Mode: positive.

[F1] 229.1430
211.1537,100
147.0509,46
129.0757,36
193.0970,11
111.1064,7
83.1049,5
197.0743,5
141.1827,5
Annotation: Tentative composition C12H21O4+. A better scan would help confirm this. Much of the strong signal is not assigned to this ion. Elutes at 1127 s.

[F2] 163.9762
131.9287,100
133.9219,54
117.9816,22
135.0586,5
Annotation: Likely inorganic or metal-containing ion. A better scan would help confirm this. Elutes at 1125 s.

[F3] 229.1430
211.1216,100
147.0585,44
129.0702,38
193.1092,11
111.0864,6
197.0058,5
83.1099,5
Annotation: Ion formula C12H21O4+; adduct and structure open. A better scan would help confirm this. Much of the strong signal is not assigned to this ion. Elutes at 1126 s.

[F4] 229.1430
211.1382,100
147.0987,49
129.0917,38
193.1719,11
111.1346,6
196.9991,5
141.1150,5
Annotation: Ion formula C12H21O4+; adduct and structure open. A better scan would help confirm this. Much of the strong signal is not assigned to this ion. Elutes at 1125 s.

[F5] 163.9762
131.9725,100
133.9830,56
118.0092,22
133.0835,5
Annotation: Likely inorganic or metal-containing ion. A better scan would help confirm this. Elutes at 1124 s.

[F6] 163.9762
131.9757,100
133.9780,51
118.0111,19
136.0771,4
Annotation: Likely inorganic or metal-containing ion. A better scan would help confirm this. Elutes at 1127 s.

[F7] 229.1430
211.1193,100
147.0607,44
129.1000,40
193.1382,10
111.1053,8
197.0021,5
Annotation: Ion formula C12H21O4+; adduct and structure open. A better scan would help confirm this. Much of the strong signal is not assigned to this ion. Elutes at 1124 s.

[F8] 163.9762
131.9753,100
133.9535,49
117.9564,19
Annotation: Likely inorganic or metal-containing ion. A better scan would help confirm this. Elutes at 1126 s.

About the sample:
Source: Homo sapiens
MS platform: LTQ Orbitrap Velos (Thermo Scientific)
Preparation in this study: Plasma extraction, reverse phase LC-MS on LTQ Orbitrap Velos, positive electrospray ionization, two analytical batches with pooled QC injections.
Material: maternal plasma
Title: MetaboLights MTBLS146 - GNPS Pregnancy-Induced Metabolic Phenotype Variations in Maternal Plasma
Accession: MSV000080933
